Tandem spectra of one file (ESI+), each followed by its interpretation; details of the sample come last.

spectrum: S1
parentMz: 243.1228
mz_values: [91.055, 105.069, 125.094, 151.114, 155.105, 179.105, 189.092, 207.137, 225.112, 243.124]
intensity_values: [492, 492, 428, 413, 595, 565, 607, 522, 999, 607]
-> The ion is C12H19O5+. Observed at 3.9 min.

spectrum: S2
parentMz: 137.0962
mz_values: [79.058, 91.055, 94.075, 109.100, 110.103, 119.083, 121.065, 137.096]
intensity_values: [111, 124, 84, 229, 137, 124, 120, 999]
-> C9H13O+; most likely C9H12O as [M+H]+. No structure assigned. Observed at 4.0 min.
Assigned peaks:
  137.096 = C9H13O+ precursor
  121.065 = C8H9O+ (loss of CH4)
  109.100 = C8H13+ (loss of CO)
  91.055 = C7H7+ (loss of C2H6O)
Structure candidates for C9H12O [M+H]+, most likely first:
  11% 2,6,6-Trimethylcyclohexa-2,4-dienone, CC1=CC=CC(C)(C)C1=O
  7% 5-methyloct-4-en-6-yn-2-one, CC#CC(C)=CCC(C)=O
  4% 2,3,5-trimethyl-4-methylidenecyclopent-2-en-1-one, C=C1C(C)=C(C)C(=O)C1C
  78% something else

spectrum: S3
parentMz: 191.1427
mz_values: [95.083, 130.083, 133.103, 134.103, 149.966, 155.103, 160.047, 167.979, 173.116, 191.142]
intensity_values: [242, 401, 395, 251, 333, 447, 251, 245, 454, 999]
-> Tentative composition C13H19O+. Some main peaks are unassigned, so the spectrum may be mixed. Observed at 4.0 min.

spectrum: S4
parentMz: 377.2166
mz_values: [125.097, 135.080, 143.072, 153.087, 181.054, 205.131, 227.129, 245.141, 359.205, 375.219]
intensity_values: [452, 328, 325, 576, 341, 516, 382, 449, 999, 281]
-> Mass differences fit H2O to 359.205. Small ions: 125.097 C8H13O+. Observed at 4.0 min.

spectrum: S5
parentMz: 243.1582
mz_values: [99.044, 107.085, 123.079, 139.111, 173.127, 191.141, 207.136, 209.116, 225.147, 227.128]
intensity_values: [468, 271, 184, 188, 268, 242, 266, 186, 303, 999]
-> Tentative composition C13H23O4+. Observed at 4.0 min.

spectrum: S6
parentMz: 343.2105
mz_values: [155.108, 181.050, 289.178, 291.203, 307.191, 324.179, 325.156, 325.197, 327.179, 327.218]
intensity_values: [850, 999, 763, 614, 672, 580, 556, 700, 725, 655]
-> Tentative composition C18H31O6+. A better scan would help confirm this. Observed at 4.0 min.

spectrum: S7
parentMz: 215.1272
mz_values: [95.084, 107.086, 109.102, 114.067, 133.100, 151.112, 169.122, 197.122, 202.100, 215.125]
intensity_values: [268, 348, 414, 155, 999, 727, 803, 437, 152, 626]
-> Mass differences fit CH2O2 to 169.122, CH2O2 + H2O to 151.112. Candidate ion formulas, none certain: C11H19O4+, score 0.77. The first would be C11H18O4 as [M+H]+. Assuming C11H19O4+: peaks explained: 169.122 C10H17O2+, 151.112 C10H15O+, 133.100 C10H13+, 109.102 C8H13+, 107.086 C8H11+. Observed at 4.1 min.

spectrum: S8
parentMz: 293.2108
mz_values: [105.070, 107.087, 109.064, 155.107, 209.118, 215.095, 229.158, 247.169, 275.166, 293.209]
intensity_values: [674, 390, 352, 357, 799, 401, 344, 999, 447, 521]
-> C18H29O3+; most likely C18H28O3 as [M+H]+. No structure assigned. Observed at 4.1 min.

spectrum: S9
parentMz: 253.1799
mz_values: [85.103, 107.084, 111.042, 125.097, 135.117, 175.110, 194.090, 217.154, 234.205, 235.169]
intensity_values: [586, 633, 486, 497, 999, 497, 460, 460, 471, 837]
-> The ion is C15H25O3+. Some main peaks are unassigned, so the spectrum may be mixed. Observed at 4.2 min.

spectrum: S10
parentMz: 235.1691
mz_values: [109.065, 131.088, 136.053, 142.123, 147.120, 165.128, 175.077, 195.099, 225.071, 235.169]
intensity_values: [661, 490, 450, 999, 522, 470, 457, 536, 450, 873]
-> Tentative composition C15H23O2+. Some main peaks are unassigned, so the spectrum may be mixed. Observed at 4.2 min.

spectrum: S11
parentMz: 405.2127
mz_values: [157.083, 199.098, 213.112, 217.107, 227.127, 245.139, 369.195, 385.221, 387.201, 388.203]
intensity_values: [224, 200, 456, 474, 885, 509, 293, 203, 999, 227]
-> Tentative composition C19H33O9+. Observed at 4.2 min.
Assigned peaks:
  387.201 = C19H31O8+ (loss of H2O)
  245.139 = C12H21O5+ (loss of C7H12O4)
  227.127 = C12H19O4+ (loss of C7H14O5)
  217.107 = C10H17O5+ (loss of C9H16O4)
  213.112 = C11H17O4+ (loss of C8H16O5)
  199.098 = C10H15O4+

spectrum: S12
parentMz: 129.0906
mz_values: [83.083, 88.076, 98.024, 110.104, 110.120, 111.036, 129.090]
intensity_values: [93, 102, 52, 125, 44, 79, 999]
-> C7H13O2+; most likely C7H12O2 as [M+H]+. No structure assigned. Observed at 4.2 min.

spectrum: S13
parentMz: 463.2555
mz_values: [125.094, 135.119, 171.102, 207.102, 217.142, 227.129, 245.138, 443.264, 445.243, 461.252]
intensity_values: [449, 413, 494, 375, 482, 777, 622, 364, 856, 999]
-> Mass differences fit H2O to 445.243. Observed at 4.5 min.

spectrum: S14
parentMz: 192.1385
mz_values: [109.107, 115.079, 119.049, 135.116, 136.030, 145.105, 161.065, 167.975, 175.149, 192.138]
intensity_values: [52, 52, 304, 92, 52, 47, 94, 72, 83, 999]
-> C12H18NO+; most likely C12H17NO as [M+H]+. No structure assigned. Observed at 4.5 min.

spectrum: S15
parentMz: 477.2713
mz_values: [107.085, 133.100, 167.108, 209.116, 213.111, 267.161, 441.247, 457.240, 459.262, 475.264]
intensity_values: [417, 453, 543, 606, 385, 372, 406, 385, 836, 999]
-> Mass differences fit H2O to 459.262. Observed at 4.5 min.

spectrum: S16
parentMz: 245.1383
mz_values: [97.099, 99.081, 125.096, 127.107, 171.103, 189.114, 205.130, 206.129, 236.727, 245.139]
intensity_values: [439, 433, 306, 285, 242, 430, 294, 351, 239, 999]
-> Tentative composition C12H21O5+. This spectrum alone may not be enough to confirm it. Some main peaks are unassigned, so the spectrum may be mixed. Observed at 4.6 min.

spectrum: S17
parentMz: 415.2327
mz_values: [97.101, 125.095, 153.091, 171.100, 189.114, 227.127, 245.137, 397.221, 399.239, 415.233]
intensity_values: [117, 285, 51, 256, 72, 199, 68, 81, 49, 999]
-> Mass differences fit H2O to 397.221. Small ions: 97.101 C7H13+. Observed at 4.6 min.

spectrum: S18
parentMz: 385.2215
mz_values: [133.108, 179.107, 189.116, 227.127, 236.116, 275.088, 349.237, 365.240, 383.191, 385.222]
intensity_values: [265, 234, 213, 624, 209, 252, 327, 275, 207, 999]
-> Unknown. Observed at 4.7 min.

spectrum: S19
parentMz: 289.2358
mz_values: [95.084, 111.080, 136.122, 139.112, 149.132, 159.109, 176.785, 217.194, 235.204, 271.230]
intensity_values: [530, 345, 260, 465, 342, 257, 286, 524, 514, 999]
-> Mass differences fit 3 H2O to 235.204. Observed at 4.7 min.

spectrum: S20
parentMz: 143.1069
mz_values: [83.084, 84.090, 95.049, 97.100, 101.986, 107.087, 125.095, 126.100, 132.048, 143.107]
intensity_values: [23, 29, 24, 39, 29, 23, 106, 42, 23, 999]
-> The ion is C8H15O2+. A better scan would help confirm this. Observed at 4.8 min.

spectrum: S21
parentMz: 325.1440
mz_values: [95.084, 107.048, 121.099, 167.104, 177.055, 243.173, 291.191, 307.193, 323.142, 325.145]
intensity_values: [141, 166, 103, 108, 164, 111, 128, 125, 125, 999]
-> Tentative composition C20H21O4+. Observed at 4.8 min.

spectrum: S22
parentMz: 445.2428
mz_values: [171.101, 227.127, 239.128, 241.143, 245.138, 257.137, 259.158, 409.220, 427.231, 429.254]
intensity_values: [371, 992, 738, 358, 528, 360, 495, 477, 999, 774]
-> Mass differences fit H2O to 427.231, 2 H2O to 409.220. Observed at 4.8 min.

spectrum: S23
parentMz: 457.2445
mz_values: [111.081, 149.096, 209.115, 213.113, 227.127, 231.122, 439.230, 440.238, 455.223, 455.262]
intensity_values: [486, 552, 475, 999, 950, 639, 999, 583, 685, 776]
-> Small ions: 111.081 C7H11O+. Observed at 4.8 min.

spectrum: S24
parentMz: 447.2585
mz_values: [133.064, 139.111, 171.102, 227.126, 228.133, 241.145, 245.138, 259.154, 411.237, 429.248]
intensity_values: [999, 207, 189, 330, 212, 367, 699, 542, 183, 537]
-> Mass differences fit H2O to 429.248, 2 H2O to 411.237. Observed at 4.8 min.

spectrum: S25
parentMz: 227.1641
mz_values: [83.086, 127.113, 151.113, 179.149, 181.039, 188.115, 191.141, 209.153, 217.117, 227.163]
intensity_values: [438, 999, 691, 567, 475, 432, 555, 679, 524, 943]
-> The ion is C13H23O3+. Some main peaks are unassigned, so the spectrum may be mixed. Observed at 4.9 min.

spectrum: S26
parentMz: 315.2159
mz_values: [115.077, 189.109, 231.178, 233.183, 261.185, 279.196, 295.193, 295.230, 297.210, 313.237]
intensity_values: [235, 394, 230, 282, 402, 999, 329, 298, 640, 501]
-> Tentative composition C17H31O5+. Some main peaks are unassigned, so the spectrum may be mixed. Observed at 5.0 min.

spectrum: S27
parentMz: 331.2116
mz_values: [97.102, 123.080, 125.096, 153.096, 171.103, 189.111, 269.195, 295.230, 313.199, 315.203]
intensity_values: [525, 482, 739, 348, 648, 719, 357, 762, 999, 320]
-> Tentative composition C17H31O6+. Observed at 5.1 min.

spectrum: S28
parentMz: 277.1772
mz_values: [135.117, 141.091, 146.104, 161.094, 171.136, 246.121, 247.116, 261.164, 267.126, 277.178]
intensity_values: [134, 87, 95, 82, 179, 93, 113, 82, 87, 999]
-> Tentative composition C15H26NaO3+. Observed at 5.1 min.

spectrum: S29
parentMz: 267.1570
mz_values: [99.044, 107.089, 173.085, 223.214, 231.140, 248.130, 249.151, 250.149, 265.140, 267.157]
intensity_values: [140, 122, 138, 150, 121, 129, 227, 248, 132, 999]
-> Tentative composition C15H23O4+. This spectrum alone may not be enough to confirm it. Some main peaks are unassigned, so the spectrum may be mixed. Observed at 5.2 min.

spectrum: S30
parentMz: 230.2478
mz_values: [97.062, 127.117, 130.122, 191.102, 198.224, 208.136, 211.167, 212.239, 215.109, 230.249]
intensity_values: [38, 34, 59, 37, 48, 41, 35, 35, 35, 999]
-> The ion is C14H32NO+. Observed at 5.2 min.

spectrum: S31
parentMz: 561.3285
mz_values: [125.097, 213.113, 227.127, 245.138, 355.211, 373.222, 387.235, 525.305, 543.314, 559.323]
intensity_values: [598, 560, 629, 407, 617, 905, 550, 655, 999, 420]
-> Tentative composition C28H49O11+. Observed at 5.2 min.
Assigned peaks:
  543.314 = C28H47O10+ (loss of H2O)
  525.305 = C28H45O9+ (loss of 2 H2O)
  373.222 = C19H33O7+ (loss of C9H16O4)
  355.211 = C19H31O6+
  245.138 = C12H21O5+
  227.127 = C12H19O4+
  213.113 = C11H17O4+
  125.097 = C8H13O+

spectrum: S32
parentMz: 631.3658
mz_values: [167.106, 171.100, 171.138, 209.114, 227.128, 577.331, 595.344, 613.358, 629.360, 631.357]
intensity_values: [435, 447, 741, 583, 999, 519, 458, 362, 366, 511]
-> Mass differences fit H2O to 613.358, 2 H2O to 595.344, 3 H2O to 577.331. Observed at 5.3 min.

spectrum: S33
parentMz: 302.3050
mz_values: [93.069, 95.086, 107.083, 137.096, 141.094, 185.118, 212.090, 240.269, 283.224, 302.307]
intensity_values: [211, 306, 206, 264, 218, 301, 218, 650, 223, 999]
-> Tentative composition C18H40NO2+. Some main peaks are unassigned, so the spectrum may be mixed. Observed at 5.6 min.

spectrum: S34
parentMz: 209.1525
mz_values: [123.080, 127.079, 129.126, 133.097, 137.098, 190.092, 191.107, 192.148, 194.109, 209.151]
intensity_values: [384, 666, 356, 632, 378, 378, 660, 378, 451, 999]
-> No confident match or formula. Observed at 5.7 min.

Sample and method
Organism: Homo sapiens
Acquired on: maXis
Run details: material: house floor surface swab
Dataset: Amazon urbanization skin and environmental samples
MassIVE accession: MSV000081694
